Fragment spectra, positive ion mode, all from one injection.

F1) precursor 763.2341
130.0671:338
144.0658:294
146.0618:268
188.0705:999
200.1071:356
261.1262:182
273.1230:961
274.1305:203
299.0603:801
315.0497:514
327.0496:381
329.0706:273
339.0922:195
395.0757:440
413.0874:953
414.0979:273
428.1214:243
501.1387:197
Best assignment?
Small ions: 144.0658 C6H10NO3+. It comes off at 3.6 min.

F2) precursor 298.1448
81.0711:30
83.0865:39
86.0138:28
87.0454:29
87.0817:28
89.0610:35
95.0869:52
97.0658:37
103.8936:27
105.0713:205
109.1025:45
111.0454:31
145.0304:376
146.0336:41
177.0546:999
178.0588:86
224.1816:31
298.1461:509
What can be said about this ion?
Ion formula probably C18H20NO3+. This scan alone may not settle the call. It comes off at 4.0 min.
Annotated peaks: 109.1025 C8H13+; 177.0546 C10H9O3+; 298.1461 precursor

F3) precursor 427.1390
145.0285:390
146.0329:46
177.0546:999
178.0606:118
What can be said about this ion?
Ion formula probably C23H23O8+. It comes off at 4.0 min.
Annotated peaks: 145.0285 C9H5O2+; 177.0546 C10H9O3+
Candidates, with the chance of each: Diferuloyl glycerol, COc1cc(C=CC(=O)OCC(O)COC(=O)C=Cc2ccc(O)c(OC)c2)ccc1O as [M+H-H2O]+: 0.24; COc1cc(C=CC(=O)C(CC(=O)O)=C(O)C=Cc2ccc(O)c(OC)c2)ccc1O as [M+H]+: 0.05; 1,2-diferuloyl-glycerol, COc1cc(C=CC(=O)OCC(CO)OC(=O)C=Cc2ccc(O)c(OC)c2)ccc1O as [M+H-H2O]+: 0.04; none of these: 0.67

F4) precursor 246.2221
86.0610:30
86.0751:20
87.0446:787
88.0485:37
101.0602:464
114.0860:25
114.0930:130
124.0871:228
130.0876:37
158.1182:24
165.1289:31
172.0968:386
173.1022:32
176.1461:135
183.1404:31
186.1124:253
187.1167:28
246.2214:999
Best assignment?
No confident match or formula. It comes off at 4.1 min.

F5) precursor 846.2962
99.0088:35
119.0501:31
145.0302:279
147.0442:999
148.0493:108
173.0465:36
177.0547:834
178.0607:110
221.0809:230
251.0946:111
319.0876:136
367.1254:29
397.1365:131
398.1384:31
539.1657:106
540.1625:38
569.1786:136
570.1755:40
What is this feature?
Ion formula probably C44H48NO16+. Another ion of the same compound would help confirm this. It comes off at 4.2 min.
Annotated peaks: 147.0442 C9H7O2+; 177.0547 C10H9O3+; 221.0809 C12H13O4+; 251.0946 C16H13NO2+•; 319.0876 C9H19O12+; 397.1365 C15H25O12+; 539.1657 C24H29NO13+•

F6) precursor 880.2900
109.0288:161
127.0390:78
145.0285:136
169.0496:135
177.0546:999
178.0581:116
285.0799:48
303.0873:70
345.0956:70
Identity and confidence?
[M+NH4]+ of C40H46O21; a weak lead is COc1cc(C=CC(=O)OCC2OC(COC(C)=O)(OC3OC(COC(C)=O)C(O)C(OC(C)=O)C3OC(C)=O)C(OC(=O)C=Cc3ccc(O)c(OC)c3)C2O)ccc1O or something close to it. Class: Carboxylic acids and derivatives. It comes off at 4.2 min.
Annotated peaks: 109.0288 C6H5O2+; 127.0390 C6H7O3+; 145.0285 C9H5O2+; 169.0496 C8H9O4+; 177.0546 C10H9O3+; 303.0873 C16H15O6+
Candidates for C40H46O21 [M+NH4]+, with the chance of each: COc1cc(C=CC(=O)OCC2OC(COC(C)=O)(OC3OC(COC(C)=O)C(OC(C)=O)C(O)C3OC(C)=O)C(OC(=O)C=Cc3ccc(O)c(OC)c3)C2O)ccc1O: 0.30; COc1cc(C=CC(=O)OCC2OC(COC(C)=O)(OC3OC(COC(C)=O)C(O)C(OC(C)=O)C3OC(C)=O)C(OC(=O)C=Cc3ccc(O)c(OC)c3)C2O)ccc1O: 0.19; COc1cc(C=CC(=O)OCC2OC(COC(C)=O)(OC3OC(COC(C)=O)C(OC(C)=O)C(OC(C)=O)C3O)C(OC(=O)C=Cc3ccc(O)c(OC)c3)C2O)ccc1O: 0.09; none of these: 0.42

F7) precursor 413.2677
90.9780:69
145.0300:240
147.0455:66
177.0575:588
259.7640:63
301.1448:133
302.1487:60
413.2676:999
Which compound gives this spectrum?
Ion formula probably C24H38NaO4+. This scan alone may not settle the call. It comes off at 4.3 min.

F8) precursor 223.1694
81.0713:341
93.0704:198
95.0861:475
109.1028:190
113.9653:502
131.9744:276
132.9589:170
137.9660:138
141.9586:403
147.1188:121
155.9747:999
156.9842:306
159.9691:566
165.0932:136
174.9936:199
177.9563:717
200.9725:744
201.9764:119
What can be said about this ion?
Ion formula probably C14H23O2+. Much of the strong signal is not assigned to this ion. It comes off at 4.3 min.

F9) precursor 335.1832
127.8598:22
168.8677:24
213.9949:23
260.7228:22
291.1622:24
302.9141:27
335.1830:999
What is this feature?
Ion formula C17H28NaO5+; adduct and structure open. Another ion of the same compound would help confirm this. It comes off at 4.4 min.

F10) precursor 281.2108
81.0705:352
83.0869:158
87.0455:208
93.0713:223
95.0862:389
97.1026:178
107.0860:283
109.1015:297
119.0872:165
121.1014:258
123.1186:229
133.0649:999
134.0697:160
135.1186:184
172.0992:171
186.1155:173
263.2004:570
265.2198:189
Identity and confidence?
Tentative formulas, best first: C17H29O3+ 0.94. Assuming C17H29O3+: assigned ions: 263.2004 C17H27O2+, 133.0649 C9H9O+, 121.1014 C9H13+, 109.1015 C8H13+, 107.0860 C8H11+, 95.0862 C7H11+, 81.0705 C6H9+. Mass differences fit H2O to 263.2004. It comes off at 5.0 min.

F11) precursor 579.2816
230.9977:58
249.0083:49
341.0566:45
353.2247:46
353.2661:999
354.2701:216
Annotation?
Likely the lipid SQMG 16:0 (C25H48O11S, [M+Na]+). It comes off at 5.2 min.
Annotated peaks: 230.9977 C4H7O11+; 249.0083 C8H9O7S+; 353.2661 C19H38NaO4+

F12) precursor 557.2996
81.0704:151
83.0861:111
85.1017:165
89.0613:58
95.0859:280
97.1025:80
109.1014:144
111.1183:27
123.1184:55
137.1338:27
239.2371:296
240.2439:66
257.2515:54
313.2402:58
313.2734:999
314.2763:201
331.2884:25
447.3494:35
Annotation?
A weak lead: SQMG 16:0, C25H48O11S, [M+H]+. It comes off at 5.3 min.
Annotated peaks: 81.0704 C6H9+; 83.0861 C6H11+; 85.1017 C6H13+; 95.0859 C7H11+; 109.1014 C8H13+; 239.2371 C16H31O+; 313.2734 C19H37O3+

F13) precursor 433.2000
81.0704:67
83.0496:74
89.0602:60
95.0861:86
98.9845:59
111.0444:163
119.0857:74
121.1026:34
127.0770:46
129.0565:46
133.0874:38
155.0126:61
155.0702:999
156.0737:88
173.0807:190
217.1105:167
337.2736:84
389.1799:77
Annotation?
Small ions: 119.0857 C9H11+, 111.0444 C6H7O2+, 95.0861 C7H11+, 89.0602 C4H9O2+, 83.0496 C5H7O+, 81.0704 C6H9+. It comes off at 5.3 min.

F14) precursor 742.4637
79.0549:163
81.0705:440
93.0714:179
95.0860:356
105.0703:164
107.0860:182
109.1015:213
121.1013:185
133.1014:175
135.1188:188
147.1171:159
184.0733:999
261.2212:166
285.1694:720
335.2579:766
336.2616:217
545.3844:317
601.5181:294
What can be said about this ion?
Small ions: 147.1171 C11H15+, 133.1014 C10H13+, 121.1013 C9H13+, 109.1015 C8H13+, 107.0860 C8H11+, 105.0703 C8H9+, 95.0860 C7H11+, 81.0705 C6H9+, 79.0549 C6H7+. It comes off at 5.6 min.

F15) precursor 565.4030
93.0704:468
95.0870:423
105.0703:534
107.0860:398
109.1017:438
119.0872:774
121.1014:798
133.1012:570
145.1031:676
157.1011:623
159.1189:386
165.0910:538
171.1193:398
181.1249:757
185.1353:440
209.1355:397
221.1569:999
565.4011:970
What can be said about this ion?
Small ions: 157.1011 C12H13+, 133.1012 C10H13+, 121.1014 C9H13+, 109.1017 C8H13+, 107.0860 C8H11+, 105.0703 C8H9+, 93.0704 C7H9+. It comes off at 5.6 min.

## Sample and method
Sample origin: Zea mays
Instrument: Q-Exactive
Method: Q-Exactive LC-MS/MS
Data set: 3D-Maize I
Tags: Maize, Metabolomics, LC-MS/MS
